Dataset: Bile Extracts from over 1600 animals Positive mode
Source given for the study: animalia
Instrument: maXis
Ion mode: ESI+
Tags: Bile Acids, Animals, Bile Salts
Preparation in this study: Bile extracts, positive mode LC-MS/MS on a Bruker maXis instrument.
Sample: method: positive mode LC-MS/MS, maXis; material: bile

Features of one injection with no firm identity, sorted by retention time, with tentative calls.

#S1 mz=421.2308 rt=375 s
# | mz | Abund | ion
1 | 109.103 | 14 | 
2 | 135.114 | 9 | 
3 | 146.981 | 93 | C2H5NaO4P+
4 | 147.119 | 9 | 
5 | 161.135 | 10 | 
6 | 203.043 | 29 | C6H13NaO4P+
7 | 221.022 | 10 | 
8 | 221.055 | 69 | 
9 | 255.204 | 9 | 
10 | 309.264 | 16 | 
11 | 321.141 | 87 | C12H27NaO6P+
12 | 322.148 | 35 | 
13 | 337.203 | 9 | 
14 | 351.174 | 24 | 
15 | 355.255 | 11 | 
16 | 369.193 | 17 | 
17 | 376.256 | 21 | 
18 | 421.236 | 100 | C18H39NaO7P+ (precursor)
Assignment: [M+Na]+ of C18H39O7P; best candidate, uncertain: Tri(butoxyethyl)phosphate, CCCCOCCOP(=O)(OCCOCCCC)OCCOCCCC. Likely class: Organic phosphoric acids and derivatives.
Possible structures for C18H39O7P [M+Na]+ (probability): Tri(butoxyethyl)phosphate, CCCCOCCOP(=O)(OCCOCCCC)OCCOCCCC, p=63% | other, p=37%

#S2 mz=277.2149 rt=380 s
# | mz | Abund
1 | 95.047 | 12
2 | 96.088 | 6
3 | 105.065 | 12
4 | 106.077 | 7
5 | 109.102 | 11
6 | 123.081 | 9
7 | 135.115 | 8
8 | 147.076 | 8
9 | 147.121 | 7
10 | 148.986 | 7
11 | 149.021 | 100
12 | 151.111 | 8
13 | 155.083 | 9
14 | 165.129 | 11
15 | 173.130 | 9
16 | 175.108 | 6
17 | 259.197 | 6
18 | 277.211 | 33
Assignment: Ion formula C18H29O2+; adduct and structure open. This scan alone may not settle the call. Some main peaks are unassigned, so the spectrum may be mixed.

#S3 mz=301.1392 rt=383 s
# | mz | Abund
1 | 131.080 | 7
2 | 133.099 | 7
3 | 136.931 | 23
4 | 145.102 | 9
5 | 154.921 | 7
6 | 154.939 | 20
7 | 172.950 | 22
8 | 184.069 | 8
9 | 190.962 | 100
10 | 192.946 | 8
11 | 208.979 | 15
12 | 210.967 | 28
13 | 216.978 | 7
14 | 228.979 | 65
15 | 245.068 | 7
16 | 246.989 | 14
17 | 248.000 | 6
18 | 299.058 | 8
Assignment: Tentative composition C16H22NaO4+. This scan alone may not settle the call. Some main peaks are unassigned, so the spectrum may be mixed.

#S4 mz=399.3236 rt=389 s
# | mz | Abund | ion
1 | 95.086 | 35 | C7H11+
2 | 107.085 | 43 | C8H11+
3 | 109.100 | 68 | C8H13+
4 | 119.084 | 41 | C9H11+
5 | 121.102 | 49 | C9H13+
6 | 133.099 | 58 | 
7 | 135.117 | 51 | C10H15+
8 | 147.118 | 65 | C11H15+
9 | 149.131 | 57 | C11H17+
10 | 161.131 | 100 | C12H17+
11 | 175.149 | 85 | C13H19+
12 | 187.149 | 43 | C14H19+
13 | 189.165 | 44 | C14H21+
14 | 201.164 | 55 | C15H21+
15 | 203.179 | 43 | C15H23+
16 | 215.180 | 95 | C16H23+
17 | 229.196 | 42 | C17H25+
18 | 399.327 | 74 | C27H43O2+ (precursor)
Assignment: Ion C27H43O2+, likely [M+H-2H2O]+ of C27H46O4; structure open. Likely class: Steroids and steroid derivatives.
Possible structures (probability): 3beta,7beta-Dihydroxy-5beta-cholestan-26-oic acid, CC(CCCC(C)C1CCC2C3C(O)CC4CC(O)CCC4(C)C3CCC12C)C(=O)O as [M+H-2H2O]+, p=17% | 3-hydroxy-5-cholestenoic acid, CC(CCCC(C)C1CCC2C3CC=C4CC(O)CCC4(C)C3CCC12C)C(=O)O as [M+H-H2O]+, p=17% | other, p=66%

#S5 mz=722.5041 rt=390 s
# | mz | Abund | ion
1 | 121.065 | 19 | C8H9O+
2 | 133.086 | 68 | C6H13O3+
3 | 147.081 | 12 | C10H11O+
4 | 165.088 | 23 | 
5 | 177.113 | 41 | C8H17O4+
6 | 191.108 | 11 | C12H15O2+
7 | 209.116 | 15 | C12H17O3+
8 | 211.131 | 10 | C12H19O3+
9 | 221.138 | 14 | C10H21O5+
10 | 247.205 | 99 | C17H27O+
11 | 248.209 | 17 | 
12 | 273.219 | 13 | C19H29O+
13 | 291.231 | 100 | C19H31O2+
14 | 292.234 | 19 | 
15 | 319.228 | 17 | C20H31O3+
16 | 335.255 | 11 | C21H35O3+
17 | 705.500 | 9 | 
18 | 722.507 | 22 | C37H72NO12+ (precursor)
Assignment: [M+NH4]+ of C37H68O12; a weak lead is CCCCCCCCCc1ccc(OCCOCCOCCOCCOCCOCCOCCOCCOCCOCCOCCO)cc1 or something close to it.
Possible structures for C37H68O12 [M+NH4]+ (probability): CCCCCCCCCc1ccc(OCCOCCOCCOCCOCCOCCOCCOCCOCCOCCOCCO)cc1, p=27% | CCCCCCC(C)(C)c1ccc(OCCOCCOCCOCCOCCOCCOCCOCCOCCOCCOCCO)cc1, p=14% | CCC(C)CCC(CC)c1ccc(OCCOCCOCCOCCOCCOCCOCCOCCOCCOCCOCCO)cc1, p=3% | other, p=56%

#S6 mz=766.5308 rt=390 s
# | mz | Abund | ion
1 | 121.065 | 14 | C8H9O+
2 | 131.072 | 12 | 
3 | 133.087 | 65 | 
4 | 147.078 | 12 | 
5 | 165.089 | 19 | C10H13O2+
6 | 175.096 | 16 | C8H15O4+
7 | 177.112 | 51 | C8H17O4+
8 | 184.071 | 18 | 
9 | 191.102 | 12 | 
10 | 209.120 | 7 | 
11 | 221.141 | 12 | 
12 | 247.204 | 76 | C17H27O+
13 | 248.211 | 14 | 
14 | 273.222 | 16 | C19H29O+
15 | 289.250 | 8 | C20H33O+
16 | 291.231 | 100 | C19H31O2+
17 | 292.233 | 16 | 
18 | 335.252 | 7 | 
Assignment: Tentative composition C39H76NO13+.

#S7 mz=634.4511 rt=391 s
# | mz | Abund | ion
1 | 121.063 | 18 | C8H9O+
2 | 133.085 | 43 | C6H13O3+
3 | 135.079 | 6 | C9H11O+
4 | 147.080 | 16 | C10H11O+
5 | 149.101 | 7 | 
6 | 163.112 | 5 | C11H15O+
7 | 165.091 | 25 | C10H13O2+
8 | 177.111 | 21 | C8H17O4+
9 | 209.118 | 15 | C12H17O3+
10 | 221.135 | 6 | 
11 | 247.205 | 100 | C17H27O+
12 | 248.208 | 16 | 
13 | 273.220 | 10 | C19H29O+
14 | 291.230 | 76 | C19H31O2+
15 | 292.231 | 15 | 
16 | 335.261 | 6 | 
17 | 617.426 | 11 | C33H61O10+ (NH3 lost)
18 | 634.448 | 9 | C33H64NO10+ (precursor)
Assignment: [M+NH4]+ of C33H60O10; best candidate, uncertain: Nonoxynol-9, CCCCCCCCCc1ccc(OCCOCCOCCOCCOCCOCCOCCOCCOCCO)cc1.
Possible structures for C33H60O10 [M+NH4]+ (probability): Nonoxynol-9, CCCCCCCCCc1ccc(OCCOCCOCCOCCOCCOCCOCCOCCOCCO)cc1, p=52% | CCC(C)CCC(CC)c1ccc(OCCOCCOCCOCCOCCOCCOCCOCCOCCO)cc1, p=7% | CCC(C)CC(C)(CC)c1ccc(OCCOCCOCCOCCOCCOCCOCCOCCOCCO)cc1, p=6% | CCCCCCC(C)(C)c1ccc(OCCOCCOCCOCCOCCOCCOCCOCCOCCO)cc1, p=5% | other, p=30%

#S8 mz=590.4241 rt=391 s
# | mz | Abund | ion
1 | 121.065 | 27 | C8H9O+
2 | 133.086 | 52 | 
3 | 147.080 | 15 | C10H11O+
4 | 149.091 | 7 | 
5 | 163.113 | 7 | C11H15O+
6 | 165.090 | 29 | C10H13O2+
7 | 177.110 | 17 | 
8 | 209.116 | 15 | C12H17O3+
9 | 245.186 | 5 | 
10 | 247.204 | 100 | C17H27O+
11 | 248.209 | 21 | 
12 | 253.141 | 5 | C14H21O4+
13 | 273.224 | 8 | 
14 | 291.229 | 86 | C19H31O2+
15 | 292.235 | 20 | 
16 | 335.255 | 7 | 
17 | 447.259 | 11 | C22H39O9+
18 | 573.395 | 9 | C31H57O9+ (NH3 lost)
Assignment: [M+NH4]+ of C31H56O9; a weak lead is CCCCCCCCCc1ccc(OCCOCCOCCOCCOCCOCCOCCOCCO)cc1 or something close to it. Likely class: Benzene and substituted derivatives.
Possible structures for C31H56O9 [M+NH4]+ (probability): CCCCCCC(C)(C)c1ccc(OCCOCCOCCOCCOCCOCCOCCOCCO)cc1, p=19% | CCCCCCCCCc1ccc(OCCOCCOCCOCCOCCOCCOCCOCCO)cc1, p=19% | other, p=62%

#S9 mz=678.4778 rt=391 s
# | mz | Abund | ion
1 | 121.064 | 18 | C8H9O+
2 | 133.087 | 60 | C6H13O3+
3 | 134.088 | 8 | 
4 | 147.077 | 15 | 
5 | 149.098 | 10 | 
6 | 163.115 | 8 | 
7 | 165.091 | 23 | C10H13O2+
8 | 177.113 | 29 | C8H17O4+
9 | 191.107 | 8 | C12H15O2+
10 | 209.116 | 15 | C12H17O3+
11 | 211.131 | 7 | C12H19O3+
12 | 221.137 | 8 | C10H21O5+
13 | 247.205 | 85 | C17H27O+
14 | 248.202 | 14 | C16H26NO+
15 | 273.225 | 11 | 
16 | 291.231 | 100 | C19H31O2+
17 | 292.234 | 17 | 
18 | 661.412 | 7 | 
Assignment: Ion C35H68NO11+, likely [M+NH4]+ of C35H64O11; structure open.
Possible structures for C35H64O11 [M+NH4]+ (probability): CCCCCCCCCc1ccc(OCCOCCOCCOCCOCCOCCOCCOCCOCCOCCO)cc1, p=27% | CCCCCCC(C)(C)c1ccc(OCCOCCOCCOCCOCCOCCOCCOCCOCCOCCO)cc1, p=16% | CC(C)CC(C)CC(C)c1ccc(OCCOCCOCCOCCOCCOCCOCCOCCOCCOCCO)cc1, p=4% | other, p=53%

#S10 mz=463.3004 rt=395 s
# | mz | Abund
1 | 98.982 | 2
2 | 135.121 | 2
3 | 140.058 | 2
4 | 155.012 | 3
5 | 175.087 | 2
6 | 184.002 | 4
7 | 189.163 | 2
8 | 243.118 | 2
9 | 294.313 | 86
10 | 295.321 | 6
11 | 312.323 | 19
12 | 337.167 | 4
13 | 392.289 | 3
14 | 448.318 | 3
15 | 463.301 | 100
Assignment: Tentative composition C25H44NaO6+. This ion alone may not settle the call.

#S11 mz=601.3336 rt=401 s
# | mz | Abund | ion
1 | 98.984 | 4 | H4O4P+
2 | 109.103 | 3 | 
3 | 155.010 | 16 | C3H8O5P+
4 | 173.020 | 4 | 
5 | 261.038 | 3 | 
6 | 267.267 | 3 | 
7 | 335.075 | 3 | 
8 | 341.302 | 100 | C21H41O3+
9 | 342.305 | 21 | 
10 | 343.313 | 2 | 
Assignment: Probably LPI 18:0, C27H53O12P, as [M+H]+.

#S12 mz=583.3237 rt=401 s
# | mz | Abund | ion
1 | 98.985 | 13 | H4O4P+
2 | 104.104 | 3 | 
3 | 109.101 | 3 | 
4 | 111.121 | 3 | 
5 | 140.065 | 4 | 
6 | 144.067 | 3 | 
7 | 145.097 | 3 | 
8 | 155.010 | 100 | C3H8O5P+
9 | 156.011 | 7 | 
10 | 243.019 | 3 | 
11 | 244.024 | 3 | 
12 | 267.262 | 7 | 
13 | 317.058 | 7 | 
14 | 341.234 | 4 | C19H33O5+
15 | 341.300 | 36 | 
16 | 342.305 | 14 | 
17 | 421.267 | 3 | 
18 | 518.299 | 3 | 
Assignment: Probably LPI 18:0, C27H53O12P, as [M+H-H2O]+.

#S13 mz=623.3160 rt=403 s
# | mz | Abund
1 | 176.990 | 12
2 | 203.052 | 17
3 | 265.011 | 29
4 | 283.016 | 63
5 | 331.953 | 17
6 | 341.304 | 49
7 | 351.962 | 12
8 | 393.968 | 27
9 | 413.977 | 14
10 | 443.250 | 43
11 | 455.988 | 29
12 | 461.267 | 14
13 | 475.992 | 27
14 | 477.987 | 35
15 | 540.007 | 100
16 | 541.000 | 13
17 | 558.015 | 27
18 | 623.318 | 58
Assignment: Tentative composition C27H53NaO12P+. This scan alone may not settle the call.

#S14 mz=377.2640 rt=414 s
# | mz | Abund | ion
1 | 105.068 | 27 | 
2 | 119.085 | 21 | C9H11+
3 | 129.070 | 19 | C10H9+
4 | 133.100 | 43 | 
5 | 143.086 | 22 | C11H11+
6 | 145.101 | 31 | C11H13+
7 | 147.116 | 20 | C11H15+
8 | 161.130 | 28 | 
9 | 171.116 | 35 | 
10 | 175.147 | 18 | C13H19+
11 | 185.133 | 36 | C14H17+
12 | 189.131 | 17 | 
13 | 189.161 | 19 | 
14 | 199.146 | 18 | 
15 | 203.177 | 48 | 
16 | 269.223 | 43 | 
17 | 287.234 | 31 | 
18 | 377.261 | 100 | C21H38NaO4+ (precursor)
Assignment: Probably MG 18:2, C21H38O4, as [M+Na]+. This ion alone may not settle the call.

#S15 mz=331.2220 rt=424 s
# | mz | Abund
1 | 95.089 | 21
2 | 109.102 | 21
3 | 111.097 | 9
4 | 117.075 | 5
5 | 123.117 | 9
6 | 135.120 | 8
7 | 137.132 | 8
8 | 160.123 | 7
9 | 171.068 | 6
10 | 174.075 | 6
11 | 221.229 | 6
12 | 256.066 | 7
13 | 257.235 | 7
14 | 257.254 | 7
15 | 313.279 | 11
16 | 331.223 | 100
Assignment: Ion formula C19H32NaO3+; adduct and structure open. This ion alone may not settle the call.

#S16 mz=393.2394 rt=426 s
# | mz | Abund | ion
1 | 95.082 | 12 | 
2 | 98.984 | 46 | H4O4P+
3 | 109.100 | 18 | C8H13+
4 | 140.073 | 6 | 
5 | 143.063 | 6 | 
6 | 152.014 | 6 | 
7 | 154.973 | 8 | C2H4O6P+
8 | 155.011 | 100 | 
9 | 159.116 | 6 | C12H15+
10 | 184.077 | 26 | 
11 | 190.968 | 8 | 
12 | 244.137 | 6 | 
13 | 264.265 | 9 | 
14 | 310.975 | 6 | 
15 | 331.218 | 9 | 
16 | 332.209 | 5 | 
17 | 360.238 | 8 | 
18 | 391.159 | 6 | 
Assignment: Tentative composition C19H38O6P+. This scan alone may not settle the call.

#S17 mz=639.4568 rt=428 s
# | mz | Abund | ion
1 | 184.068 | 4 | 
2 | 307.222 | 7 | C17H32NaO3+
3 | 308.230 | 4 | 
4 | 309.207 | 12 | C18H29O4+
5 | 311.251 | 4 | 
6 | 311.281 | 5 | 
7 | 313.272 | 9 | C19H37O3+
8 | 327.154 | 12 | C18H24NaO4+
9 | 328.172 | 4 | 
10 | 329.177 | 4 | 
11 | 331.222 | 100 | C19H32NaO3+
12 | 332.217 | 12 | 
13 | 335.254 | 11 | 
14 | 336.252 | 4 | 
15 | 347.180 | 5 | 
16 | 353.265 | 4 | 
17 | 359.249 | 5 | 
18 | 385.272 | 4 | 
Assignment: Tentative composition C38H64NaO6+. This scan alone may not settle the call.

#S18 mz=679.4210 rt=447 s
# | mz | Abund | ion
1 | 121.032 | 3 | 
2 | 137.059 | 2 | C8H9O2+
3 | 163.111 | 2 | C11H15O+
4 | 247.127 | 3 | 
5 | 314.183 | 2 | 
6 | 318.199 | 4 | 
7 | 349.210 | 9 | C22H30NaO2+
8 | 351.222 | 21 | 
9 | 352.227 | 8 | 
10 | 373.195 | 5 | 
11 | 375.227 | 12 | C24H32NaO2+
12 | 385.106 | 2 | 
13 | 519.289 | 2 | 
14 | 660.370 | 2 | 
15 | 676.481 | 4 | 
16 | 677.350 | 2 | 
17 | 677.447 | 4 | 
18 | 679.418 | 100 | C39H60NaO8+ (precursor)
Assignment: Tentative composition C39H60NaO8+. This scan alone may not settle the call.
Possible structures for C39H60O8 [M+Na]+ (probability): CC(C)(C)c1cc(CCC(=O)OCC(CO)(CO)COC(=O)CCc2cc(C(C)(C)C)c(O)c(C(C)(C)C)c2)cc(C(C)(C)C)c1O, p=30% | other, p=70%

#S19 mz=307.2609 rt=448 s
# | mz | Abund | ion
1 | 95.086 | 100 | C7H11+
2 | 105.068 | 12 | 
3 | 107.085 | 25 | C8H11+
4 | 109.101 | 77 | C8H13+
5 | 119.086 | 13 | C9H11+
6 | 121.100 | 32 | C9H13+
7 | 123.115 | 16 | C9H15+
8 | 131.085 | 23 | C10H11+
9 | 133.103 | 9 | 
10 | 135.117 | 21 | C10H15+
11 | 137.130 | 11 | 
12 | 145.102 | 18 | C11H13+
13 | 147.118 | 14 | C11H15+
14 | 149.132 | 23 | C11H17+
15 | 163.114 | 9 | 
16 | 173.133 | 11 | 
17 | 187.146 | 9 | 
18 | 307.265 | 11 | C20H35O2+ (precursor)
Assignment: Tentatively the lipid FA 20:3 (C20H34O2, [M+H]+).

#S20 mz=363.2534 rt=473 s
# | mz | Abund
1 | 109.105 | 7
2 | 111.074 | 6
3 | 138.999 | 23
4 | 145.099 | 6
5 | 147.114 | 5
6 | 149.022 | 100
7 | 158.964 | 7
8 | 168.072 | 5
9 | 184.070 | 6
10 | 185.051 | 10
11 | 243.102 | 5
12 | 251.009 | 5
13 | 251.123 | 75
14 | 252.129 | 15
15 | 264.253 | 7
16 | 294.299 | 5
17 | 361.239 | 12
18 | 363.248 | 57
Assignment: Tentative composition C20H36NaO4+. This scan alone may not settle the call.

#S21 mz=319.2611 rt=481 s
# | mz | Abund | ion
1 | 95.087 | 52 | 
2 | 105.070 | 65 | C8H9+
3 | 107.087 | 53 | C8H11+
4 | 119.086 | 48 | C9H11+
5 | 121.100 | 59 | C9H13+
6 | 131.083 | 60 | 
7 | 133.103 | 100 | 
8 | 135.117 | 29 | C10H15+
9 | 145.103 | 46 | 
10 | 147.117 | 77 | C11H15+
11 | 161.135 | 72 | 
12 | 163.148 | 43 | C12H19+
13 | 171.115 | 31 | C13H15+
14 | 175.146 | 39 | C13H19+
15 | 185.132 | 52 | 
16 | 203.178 | 40 | C15H23+
17 | 245.229 | 29 | 
18 | 269.229 | 31 | 
Assignment: Ion formula C21H35O2+; adduct and structure open.

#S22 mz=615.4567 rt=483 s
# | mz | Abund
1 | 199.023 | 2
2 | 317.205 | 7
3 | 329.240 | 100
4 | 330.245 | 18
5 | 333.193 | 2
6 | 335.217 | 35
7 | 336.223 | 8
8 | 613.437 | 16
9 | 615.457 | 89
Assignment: Tentative composition C36H64NaO6+. Some main peaks are unassigned, so the spectrum may be mixed.

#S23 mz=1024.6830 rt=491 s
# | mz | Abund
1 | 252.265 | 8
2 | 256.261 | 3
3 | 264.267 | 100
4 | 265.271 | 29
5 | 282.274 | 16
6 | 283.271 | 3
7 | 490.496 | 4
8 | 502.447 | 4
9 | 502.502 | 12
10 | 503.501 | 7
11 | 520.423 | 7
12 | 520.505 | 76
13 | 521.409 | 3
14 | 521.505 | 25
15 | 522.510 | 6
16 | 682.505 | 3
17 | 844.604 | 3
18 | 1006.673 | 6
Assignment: [M+H]+ of C52H97NO18; a weak lead is iGb3Cer d18:1/16:0, CCCCCCCCCCCCCC=CC(O)C(COC1OC(CO)C(OC2OC(CO)C(O)C(OC3OC(CO)C(O)C(O)C3O)C2O)C(O)C1O)NC(=O)CCCCCCCCCCCCCCC or something close to it. Some main peaks are unassigned, so the spectrum may be mixed.

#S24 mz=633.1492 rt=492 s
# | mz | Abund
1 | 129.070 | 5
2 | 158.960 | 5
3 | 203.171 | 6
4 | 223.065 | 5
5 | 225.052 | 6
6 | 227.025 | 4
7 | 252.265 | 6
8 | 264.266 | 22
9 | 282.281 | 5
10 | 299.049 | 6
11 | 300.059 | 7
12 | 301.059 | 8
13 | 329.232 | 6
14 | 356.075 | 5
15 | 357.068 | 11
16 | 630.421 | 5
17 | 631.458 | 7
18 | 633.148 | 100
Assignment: Reads as siloxane background ion. This scan alone may not settle the call.

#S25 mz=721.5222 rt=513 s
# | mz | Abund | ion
1 | 95.081 | 2 | 
2 | 97.106 | 2 | 
3 | 184.072 | 74 | C5H15NO4P+
4 | 185.078 | 8 | 
5 | 219.213 | 2 | 
6 | 232.130 | 1 | 
7 | 253.876 | 2 | 
8 | 264.267 | 2 | 
9 | 265.271 | 2 | 
10 | 282.274 | 2 | 
11 | 361.227 | 6 | 
12 | 381.202 | 2 | 
13 | 661.448 | 3 | 
14 | 668.570 | 2 | 
15 | 719.379 | 2 | 
16 | 719.469 | 2 | 
17 | 719.567 | 2 | 
18 | 721.523 | 100 | C41H74N2O6P+ (precursor)
Assignment: Tentatively the lipid SM 36:6;O2 (C41H73N2O6P, [M+H]+). This scan alone may not settle the call.
